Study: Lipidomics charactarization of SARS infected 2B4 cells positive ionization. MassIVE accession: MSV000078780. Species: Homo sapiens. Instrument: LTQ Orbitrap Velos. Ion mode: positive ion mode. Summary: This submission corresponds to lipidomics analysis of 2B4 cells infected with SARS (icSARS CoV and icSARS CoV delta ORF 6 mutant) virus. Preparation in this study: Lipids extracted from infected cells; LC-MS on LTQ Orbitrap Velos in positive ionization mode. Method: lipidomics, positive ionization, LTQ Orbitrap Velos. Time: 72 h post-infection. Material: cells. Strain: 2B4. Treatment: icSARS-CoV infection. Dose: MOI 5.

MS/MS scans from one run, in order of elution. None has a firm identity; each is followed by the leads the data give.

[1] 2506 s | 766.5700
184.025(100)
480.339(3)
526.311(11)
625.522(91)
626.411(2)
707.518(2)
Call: Composition C44H81NO7P+; not identified further.

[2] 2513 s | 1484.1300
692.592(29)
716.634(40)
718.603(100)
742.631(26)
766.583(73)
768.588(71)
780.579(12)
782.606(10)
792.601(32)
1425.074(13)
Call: Best ion formula, uncertain: C84H161N2O14P2+. This ion alone may not settle the call. Some main peaks are unassigned, so the spectrum may be mixed.

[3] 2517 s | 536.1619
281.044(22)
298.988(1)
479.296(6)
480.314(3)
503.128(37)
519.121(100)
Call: Reads as siloxane background ion. This scan alone may not settle the call.

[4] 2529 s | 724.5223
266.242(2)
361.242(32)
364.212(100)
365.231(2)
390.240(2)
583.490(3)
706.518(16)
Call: Composition C41H75NO7P+; not identified further. This scan alone may not settle the call.

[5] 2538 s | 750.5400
364.240(15)
365.244(14)
366.240(7) <C24H32NO2+>
385.253(3)
386.257(5)
387.250(6)
390.252(8)
609.514(100)
610.138(3)
732.525(7)
Call: Best ion formula, uncertain: C43H77NO7P+. Class: Glycerophospholipids.

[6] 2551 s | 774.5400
184.017(3)
198.028(1)
292.263(2)
385.248(32) <C21H38O4P+>
390.238(100) <C19H37NO5P+>
508.249(2)
633.528(5)
756.552(14)
Call: Best ion formula, uncertain: C45H77NO7P+. This scan alone may not settle the call.

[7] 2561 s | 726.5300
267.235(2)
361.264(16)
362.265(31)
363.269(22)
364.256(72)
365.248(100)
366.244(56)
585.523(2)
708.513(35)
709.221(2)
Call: Composition C41H75NO7P+; not identified further. What was isolated is the M+2 isotope of that ion.

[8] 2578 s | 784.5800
184.028(33) <C8H9O3P+•>
185.050(1)
599.546(3)
600.546(15)
601.527(9) <C36H74O4P+>
723.552(9)
724.536(100) <C42H77O7P+•>
725.496(56)
726.221(3)
Call: Likely formula C44H82NO8P ([M+H]+, ion C44H83NO8P+). This scan alone may not settle the call.

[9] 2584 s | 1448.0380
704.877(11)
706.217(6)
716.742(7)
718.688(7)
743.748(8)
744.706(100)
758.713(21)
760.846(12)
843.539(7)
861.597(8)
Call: Best ion formula, uncertain: C82H149N2O14P2+. This ion alone may not settle the call. Some main peaks are unassigned, so the spectrum may be mixed.

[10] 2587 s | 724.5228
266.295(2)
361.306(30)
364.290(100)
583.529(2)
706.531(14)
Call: Best ion formula, uncertain: C41H75NO7P+. This scan alone may not settle the call.

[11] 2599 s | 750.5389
266.247(3)
361.263(16)
364.230(100)
364.857(5)
387.299(47) <C22H44O3P+>
390.234(64)
390.839(3)
510.342(1)
609.555(8) <C42H73O2+>
732.565(25)
Call: Probably PE 38:4, C43H78NO8P, as [M+H-H2O]+.

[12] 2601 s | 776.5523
198.062(4)
292.300(2)
387.313(40) <C25H41NO2+•>
390.287(100)
391.296(2)
510.319(1)
635.568(8)
758.589(14)
Call: Best ion formula, uncertain: C45H79NO7P+. This scan alone may not settle the call.

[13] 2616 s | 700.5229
266.233(1)
311.315(1)
337.238(27) <C23H31NO+•>
339.255(1)
362.219(4)
364.216(100)
364.824(5)
390.236(7)
682.525(16)
Call: Best ion formula, uncertain: C39H75NO7P+. This scan alone may not settle the call.

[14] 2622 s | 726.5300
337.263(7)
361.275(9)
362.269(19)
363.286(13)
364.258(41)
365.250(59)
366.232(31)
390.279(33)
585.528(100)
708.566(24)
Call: Best ion formula, uncertain: C41H75NO7P+. What was isolated is the M+2 isotope of that ion.

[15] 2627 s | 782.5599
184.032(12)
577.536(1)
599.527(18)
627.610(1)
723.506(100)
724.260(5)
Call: Best ion formula, uncertain: C42H82NNaO8P+. This scan alone may not settle the call. Some main peaks are unassigned, so the spectrum may be mixed.

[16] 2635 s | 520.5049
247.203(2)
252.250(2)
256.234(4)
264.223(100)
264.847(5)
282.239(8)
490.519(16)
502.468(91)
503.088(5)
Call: Composition C34H66NO2+; not identified further. This scan alone may not settle the call. Some main peaks are unassigned, so the spectrum may be mixed.

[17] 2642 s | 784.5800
184.048(100)
185.008(4)
186.060(1)
599.534(3)
600.547(10)
601.552(9) <C40H73O3+>
723.569(6)
724.553(65)
725.544(60) <C42H78O7P+>
Call: Likely formula C44H82NO8P ([M+H]+, ion C44H83NO8P+). This scan alone may not settle the call.

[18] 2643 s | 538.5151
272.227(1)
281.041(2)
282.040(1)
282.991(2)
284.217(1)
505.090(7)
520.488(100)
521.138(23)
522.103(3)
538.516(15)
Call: Best ion formula, uncertain: C34H68NO3+. This scan alone may not settle the call.

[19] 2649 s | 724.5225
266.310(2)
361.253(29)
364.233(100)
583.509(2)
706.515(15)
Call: Best ion formula, uncertain: C41H75NO7P+. This scan alone may not settle the call.

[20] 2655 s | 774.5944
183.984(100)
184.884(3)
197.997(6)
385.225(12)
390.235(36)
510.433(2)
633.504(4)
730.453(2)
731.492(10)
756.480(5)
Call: Best ion formula, uncertain: C43H85NO8P+. This scan alone may not settle the call. Some main peaks are unassigned, so the spectrum may be mixed.

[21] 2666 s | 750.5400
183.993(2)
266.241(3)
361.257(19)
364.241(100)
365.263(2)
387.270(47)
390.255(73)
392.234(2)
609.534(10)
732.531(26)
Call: Best ion formula, uncertain: C43H77NO7P+. This scan alone may not settle the call.

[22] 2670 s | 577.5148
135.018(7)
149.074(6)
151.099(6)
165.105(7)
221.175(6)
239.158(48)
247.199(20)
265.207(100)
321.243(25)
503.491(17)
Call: Composition C37H69O4+; not identified further. This scan alone may not settle the call.

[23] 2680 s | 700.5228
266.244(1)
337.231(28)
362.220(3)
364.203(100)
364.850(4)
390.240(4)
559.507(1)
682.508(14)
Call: Best ion formula, uncertain: C39H75NO7P+. This scan alone may not settle the call.

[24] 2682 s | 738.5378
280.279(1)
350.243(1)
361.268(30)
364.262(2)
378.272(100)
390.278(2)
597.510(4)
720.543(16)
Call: Best ion formula, uncertain: C42H77NO7P+.

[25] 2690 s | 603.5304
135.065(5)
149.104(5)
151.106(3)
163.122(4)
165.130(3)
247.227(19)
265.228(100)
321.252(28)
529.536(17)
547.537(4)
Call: Composition C39H71O4+; not identified further. This scan alone may not settle the call.

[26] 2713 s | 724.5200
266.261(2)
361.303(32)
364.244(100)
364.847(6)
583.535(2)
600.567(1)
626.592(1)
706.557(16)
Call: Best ion formula, uncertain: C41H75NO7P+. This scan alone may not settle the call.

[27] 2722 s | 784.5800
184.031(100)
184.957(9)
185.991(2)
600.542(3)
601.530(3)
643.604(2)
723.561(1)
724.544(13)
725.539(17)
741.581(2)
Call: Likely formula C44H82NO8P ([M+H]+, ion C44H83NO8P+).

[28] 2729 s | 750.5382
294.280(2)
359.244(28) <C22H33NO3+•>
361.254(2)
364.240(46)
387.281(19)
390.263(10) <C23H36NO4+>
392.267(100)
393.052(4)
609.520(5) <C41H69O3+>
732.556(22)
Call: Probably PE O-38:6, C43H76NO7P, as [M+H]+.

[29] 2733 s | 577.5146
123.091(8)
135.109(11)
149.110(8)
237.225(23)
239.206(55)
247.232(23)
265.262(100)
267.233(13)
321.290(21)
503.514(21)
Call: Composition C37H69O4+; not identified further. This scan alone may not settle the call.

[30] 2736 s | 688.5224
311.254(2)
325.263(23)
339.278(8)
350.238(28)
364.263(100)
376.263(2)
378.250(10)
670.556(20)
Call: Best ion formula, uncertain: C38H75NO7P+.

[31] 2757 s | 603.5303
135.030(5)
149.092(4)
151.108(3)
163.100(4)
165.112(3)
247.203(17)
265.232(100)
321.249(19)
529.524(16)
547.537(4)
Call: Composition C39H71O4+; not identified further. This scan alone may not settle the call.

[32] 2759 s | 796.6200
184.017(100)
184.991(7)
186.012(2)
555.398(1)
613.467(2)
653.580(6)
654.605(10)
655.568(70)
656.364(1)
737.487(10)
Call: Best ion formula, uncertain: C46H87NO7P+. This scan alone may not settle the call.

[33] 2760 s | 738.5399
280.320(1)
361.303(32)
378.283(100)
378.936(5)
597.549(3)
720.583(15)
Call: Best ion formula, uncertain: C42H77NO7P+. This scan alone may not settle the call.

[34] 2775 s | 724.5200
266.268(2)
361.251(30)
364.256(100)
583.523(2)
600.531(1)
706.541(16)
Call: Best ion formula, uncertain: C41H75NO7P+. This scan alone may not settle the call.
